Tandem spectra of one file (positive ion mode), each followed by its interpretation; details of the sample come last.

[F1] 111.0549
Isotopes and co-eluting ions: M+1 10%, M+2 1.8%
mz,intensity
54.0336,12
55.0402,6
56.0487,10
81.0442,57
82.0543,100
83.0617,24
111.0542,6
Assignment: C5H7N2O+; most likely C5H6N2O as [M+H]+. No structure assigned. Some main peaks are unassigned, so the spectrum may be mixed. Retention 1.0 min.

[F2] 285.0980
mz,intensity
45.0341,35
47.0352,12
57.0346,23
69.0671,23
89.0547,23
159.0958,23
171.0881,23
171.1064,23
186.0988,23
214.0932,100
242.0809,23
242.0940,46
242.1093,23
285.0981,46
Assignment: Losses from the precursor: HNCO to 242.0940. Fragments with one fitting formula: 57.0346 C3H5O+, 45.0341 C2H5O+. No confident formula. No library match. The spectrum may be mixed. Retention 1.0 min.

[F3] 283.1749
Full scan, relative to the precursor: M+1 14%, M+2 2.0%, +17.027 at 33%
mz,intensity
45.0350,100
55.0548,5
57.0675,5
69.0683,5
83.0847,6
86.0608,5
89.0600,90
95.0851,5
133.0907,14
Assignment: Ion formula C12H27O7+; adduct and structure open. This scan alone may not settle the call. Some main peaks are unassigned, so the spectrum may be mixed. Retention 0.9 min.

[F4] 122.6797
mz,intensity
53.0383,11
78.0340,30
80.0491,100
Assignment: No confident formula. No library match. The spectrum may be mixed. Retention 0.9 min.

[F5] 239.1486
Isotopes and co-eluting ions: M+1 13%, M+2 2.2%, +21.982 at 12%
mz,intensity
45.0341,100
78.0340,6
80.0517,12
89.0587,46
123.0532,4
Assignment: [M+H]+ of C10H22O6; best candidate, uncertain: pentaethylene glycol, OCCOCCOCCOCCOCCO. Class: Organooxygen compounds. Retention 0.9 min.
Fragment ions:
- 45.0341 C2H5O+
- 89.0587 C4H9O2+
Structure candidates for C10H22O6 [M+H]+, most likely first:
- pentaethylene glycol, OCCOCCOCCOCCOCCO 0.64
- not listed 0.36

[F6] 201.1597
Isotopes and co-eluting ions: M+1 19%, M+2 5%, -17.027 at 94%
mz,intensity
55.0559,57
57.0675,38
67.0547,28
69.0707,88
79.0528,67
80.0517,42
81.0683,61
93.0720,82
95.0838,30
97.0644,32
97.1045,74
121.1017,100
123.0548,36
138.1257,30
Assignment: Best ion formula, uncertain: C10H21N2O2+. Another ion of the same compound would help confirm this. Some main peaks are unassigned, so the spectrum may be mixed. Retention 1.0 min.

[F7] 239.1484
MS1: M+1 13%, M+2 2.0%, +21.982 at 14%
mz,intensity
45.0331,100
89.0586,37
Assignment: [M+H]+ of C10H22O6; best candidate, uncertain: pentaethylene glycol, OCCOCCOCCOCCOCCO. Class: Organooxygen compounds. Retention 1.1 min.
Fragment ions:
- 45.0331 C2H5O+
- 89.0586 C4H9O2+
Structure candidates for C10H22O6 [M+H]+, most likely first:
- pentaethylene glycol, OCCOCCOCCOCCOCCO 0.66
- not listed 0.34

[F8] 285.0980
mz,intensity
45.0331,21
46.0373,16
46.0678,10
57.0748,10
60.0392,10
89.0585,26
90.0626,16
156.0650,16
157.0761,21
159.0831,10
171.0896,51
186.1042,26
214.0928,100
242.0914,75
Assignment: Losses from the precursor: HNCO to 242.0914. Fragments with one fitting formula: 89.0585 C4H9O2+, 45.0331 C2H5O+. Possible markers: 89.0585 (polyethylene glycol unit). No confident formula. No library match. Retention 1.1 min.

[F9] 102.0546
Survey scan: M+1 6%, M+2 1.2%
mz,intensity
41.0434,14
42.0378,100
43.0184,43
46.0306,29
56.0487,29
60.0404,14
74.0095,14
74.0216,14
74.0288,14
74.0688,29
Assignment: C4H8NO2+; most likely C4H7NO2 as [M+H]+. No structure assigned. Some main peaks are unassigned, so the spectrum may be mixed. Retention 1.1 min.

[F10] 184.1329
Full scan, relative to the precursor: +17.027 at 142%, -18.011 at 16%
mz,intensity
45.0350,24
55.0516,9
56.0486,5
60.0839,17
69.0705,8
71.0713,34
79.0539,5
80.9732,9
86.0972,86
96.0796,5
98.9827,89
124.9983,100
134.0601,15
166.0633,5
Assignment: Best ion formula, uncertain: C10H18NO2+. This scan alone may not settle the call. Some main peaks are unassigned, so the spectrum may be mixed. Retention 1.0 min.

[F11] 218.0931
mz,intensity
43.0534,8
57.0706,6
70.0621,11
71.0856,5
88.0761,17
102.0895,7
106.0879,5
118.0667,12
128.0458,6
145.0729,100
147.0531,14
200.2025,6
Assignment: Best ion formula, uncertain: C11H12N3O2+. This scan alone may not settle the call. Some main peaks are unassigned, so the spectrum may be mixed. The spectrum may be mixed. Retention 1.0 min.

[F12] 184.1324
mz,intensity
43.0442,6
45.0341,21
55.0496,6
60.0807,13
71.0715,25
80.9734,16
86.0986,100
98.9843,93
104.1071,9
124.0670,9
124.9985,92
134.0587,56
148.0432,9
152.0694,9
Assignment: Best ion formula, uncertain: C10H18NO2+. This scan alone may not settle the call. Some main peaks are unassigned, so the spectrum may be mixed. The spectrum may be mixed. Retention 0.9 min.

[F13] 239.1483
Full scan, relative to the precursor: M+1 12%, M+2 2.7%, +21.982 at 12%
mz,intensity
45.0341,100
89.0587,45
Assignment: Likely pentaethylene glycol, OCCOCCOCCOCCOCCO (C10H22O6, [M+H]+). Class: Organooxygen compounds. Retention 1.0 min.
Fragment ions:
- 45.0341 C2H5O+
- 89.0587 C4H9O2+ (*CCOCCO)
Structure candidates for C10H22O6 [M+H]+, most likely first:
- pentaethylene glycol, OCCOCCOCCOCCOCCO 0.76
- not listed 0.24

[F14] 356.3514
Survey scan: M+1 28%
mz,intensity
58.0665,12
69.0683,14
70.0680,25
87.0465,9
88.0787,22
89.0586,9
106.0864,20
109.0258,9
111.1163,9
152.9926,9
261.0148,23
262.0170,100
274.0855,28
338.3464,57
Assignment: Fragments with one fitting formula: 111.1163 C8H15+, 106.0864 C4H12NO2+, 89.0586 C4H9O2+, 58.0665 C3H8N+. No confident formula. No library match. Retention 1.0 min.

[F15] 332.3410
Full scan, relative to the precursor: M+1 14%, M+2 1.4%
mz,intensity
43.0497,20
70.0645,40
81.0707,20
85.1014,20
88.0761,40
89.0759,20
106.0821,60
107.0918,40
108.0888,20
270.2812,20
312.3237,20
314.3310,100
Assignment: Losses from the precursor: H2O to 314.3310. Fragments with one fitting formula: 88.0761 C4H10NO+, 85.1014 C6H13+, 81.0707 C6H9+, 70.0645 C4H8N+. Possible markers: 70.0645 (proline immonium). No confident formula. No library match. Retention 1.1 min.

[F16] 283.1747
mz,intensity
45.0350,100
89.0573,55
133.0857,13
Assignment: Ion formula C12H27O7+; adduct and structure open. This scan alone may not settle the call. Some main peaks are unassigned, so the spectrum may be mixed. Retention 1.0 min.

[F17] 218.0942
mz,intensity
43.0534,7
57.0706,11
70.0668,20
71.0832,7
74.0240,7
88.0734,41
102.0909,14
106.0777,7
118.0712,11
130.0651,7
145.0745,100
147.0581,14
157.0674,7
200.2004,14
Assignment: Fragments with one fitting formula: 130.0651 C9H8N+, 74.0240 C2H4NO2+, 57.0706 C4H9+, 43.0534 C3H7+. No confident formula. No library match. Retention 1.0 min.

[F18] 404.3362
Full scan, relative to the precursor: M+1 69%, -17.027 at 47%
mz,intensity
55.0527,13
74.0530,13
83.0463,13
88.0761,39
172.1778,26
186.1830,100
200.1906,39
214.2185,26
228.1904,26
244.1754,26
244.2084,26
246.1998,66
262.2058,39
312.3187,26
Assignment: Fragments with one fitting formula: 88.0761 C4H10NO+. No confident formula. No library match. Retention 1.1 min.

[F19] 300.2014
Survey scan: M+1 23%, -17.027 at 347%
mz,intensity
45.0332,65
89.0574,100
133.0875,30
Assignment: Ion formula C12H30NO7+; adduct and structure open. Some main peaks are unassigned, so the spectrum may be mixed. Retention 0.9 min.

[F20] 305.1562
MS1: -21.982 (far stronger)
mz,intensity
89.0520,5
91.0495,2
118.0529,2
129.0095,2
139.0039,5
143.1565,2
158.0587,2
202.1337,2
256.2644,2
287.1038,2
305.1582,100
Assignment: Best ion formula, uncertain: C12H26NaO7+. Another ion of the same compound would help confirm this. Retention 1.0 min.

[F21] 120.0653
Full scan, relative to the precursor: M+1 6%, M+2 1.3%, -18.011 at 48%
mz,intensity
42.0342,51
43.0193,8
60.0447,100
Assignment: [M+H]+ of C4H9NO3; best candidate, uncertain: COC(=O)C(N)CO. Class: Carboxylic acids and derivatives. Retention 1.1 min.
Fragment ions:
- 42.0342 C2H4N+
- 43.0193 C2H3O+
- 60.0447 C2H6NO+
Structure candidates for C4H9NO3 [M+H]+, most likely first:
- COC(=O)C(N)CO 0.62
- not listed 0.38

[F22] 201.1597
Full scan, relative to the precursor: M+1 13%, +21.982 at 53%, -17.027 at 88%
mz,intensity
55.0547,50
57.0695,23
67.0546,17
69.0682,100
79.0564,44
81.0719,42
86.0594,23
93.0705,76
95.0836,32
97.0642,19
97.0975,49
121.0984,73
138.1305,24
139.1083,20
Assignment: C10H21N2O2+; most likely C10H20N2O2 as [M+H]+. No structure assigned. Class: Fatty Acyls. Retention 1.0 min.
Fragment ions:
- 55.0547 C4H7+
- 57.0695 C4H9+
- 67.0546 C5H7+
- 86.0594 C4H8NO+
- 93.0705 C7H9+
- 97.0642 C6H9O+
- 121.0984 C4H13N2O2+
Structure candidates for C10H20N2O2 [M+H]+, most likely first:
- decanediamide, NC(=O)CCCCCCCCC(N)=O 0.48
- not listed 0.52

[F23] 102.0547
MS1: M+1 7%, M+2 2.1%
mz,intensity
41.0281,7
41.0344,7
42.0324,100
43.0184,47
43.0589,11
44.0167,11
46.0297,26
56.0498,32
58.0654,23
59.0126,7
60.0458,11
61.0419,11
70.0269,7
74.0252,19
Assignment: Best ion formula, uncertain: C4H8NO2+. Retention 1.0 min.
Fragment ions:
- 42.0324 C2H4N+
- 43.0184 C2H3O+
- 46.0297 CH4NO+
- 56.0498 C3H6N+
- 58.0654 C3H8N+
- 59.0126 C2H3O2+
Structure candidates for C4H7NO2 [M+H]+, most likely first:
- Homoserine lactone, NC1CCOC1=O 0.14
- not listed 0.86

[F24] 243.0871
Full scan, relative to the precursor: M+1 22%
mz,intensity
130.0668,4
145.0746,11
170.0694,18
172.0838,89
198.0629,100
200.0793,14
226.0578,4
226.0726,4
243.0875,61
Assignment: Best ion formula, uncertain: C12H11N4O2+. This scan alone may not settle the call. Some main peaks are unassigned, so the spectrum may be mixed. Retention 0.9 min.

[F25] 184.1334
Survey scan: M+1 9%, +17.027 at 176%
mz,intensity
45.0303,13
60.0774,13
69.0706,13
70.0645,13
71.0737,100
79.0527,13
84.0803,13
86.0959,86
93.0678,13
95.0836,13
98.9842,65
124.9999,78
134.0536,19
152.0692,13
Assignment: Best ion formula, uncertain: C10H18NO2+. This scan alone may not settle the call. Some main peaks are unassigned, so the spectrum may be mixed. Retention 1.0 min.

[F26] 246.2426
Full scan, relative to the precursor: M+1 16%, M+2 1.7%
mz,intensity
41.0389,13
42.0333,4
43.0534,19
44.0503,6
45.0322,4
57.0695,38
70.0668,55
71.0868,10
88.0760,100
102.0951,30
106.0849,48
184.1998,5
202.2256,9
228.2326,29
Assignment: Losses from the precursor: H2O to 228.2326. Fragments with one fitting formula: 106.0849 C4H12NO2+, 88.0760 C4H10NO+, 71.0868 C5H11+, 57.0695 C4H9+, 44.0503 C2H6N+, 43.0534 C3H7+, 41.0389 C3H5+. No confident formula. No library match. Retention 1.1 min.

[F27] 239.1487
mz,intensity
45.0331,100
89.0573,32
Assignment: [M+H]+ of C10H22O6; best candidate, uncertain: pentaethylene glycol, OCCOCCOCCOCCOCCO. Class: Organooxygen compounds. Retention 1.0 min.
Fragment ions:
- 45.0331 C2H5O+
Structure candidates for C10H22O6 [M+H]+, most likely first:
- pentaethylene glycol, OCCOCCOCCOCCOCCO 0.66
- not listed 0.34

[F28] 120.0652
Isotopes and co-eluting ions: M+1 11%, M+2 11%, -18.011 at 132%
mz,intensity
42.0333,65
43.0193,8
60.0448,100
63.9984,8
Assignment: [M+H]+ of C4H9NO3; best candidate, uncertain: COC(=O)C(N)CO. Class: Carboxylic acids and derivatives. Retention 1.0 min.
Fragment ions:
- 42.0333 C2H4N+
- 60.0448 C2H6NO+
Structure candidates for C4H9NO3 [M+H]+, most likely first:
- COC(=O)C(N)CO 0.62
- not listed 0.38

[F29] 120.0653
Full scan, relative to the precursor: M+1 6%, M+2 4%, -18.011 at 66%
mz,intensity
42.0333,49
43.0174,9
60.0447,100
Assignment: [M+H]+ of C4H9NO3; best candidate, uncertain: COC(=O)C(N)CO. Class: Carboxylic acids and derivatives. Retention 1.0 min.
Fragment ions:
- 42.0333 C2H4N+
- 43.0174 C2H3O+
- 60.0447 C2H6NO+
Structure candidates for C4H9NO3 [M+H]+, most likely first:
- COC(=O)C(N)CO 0.62
- not listed 0.38

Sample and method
Species: Homo sapiens
Mass spectrometer: ABI Sciex 6600 TripleTOF
This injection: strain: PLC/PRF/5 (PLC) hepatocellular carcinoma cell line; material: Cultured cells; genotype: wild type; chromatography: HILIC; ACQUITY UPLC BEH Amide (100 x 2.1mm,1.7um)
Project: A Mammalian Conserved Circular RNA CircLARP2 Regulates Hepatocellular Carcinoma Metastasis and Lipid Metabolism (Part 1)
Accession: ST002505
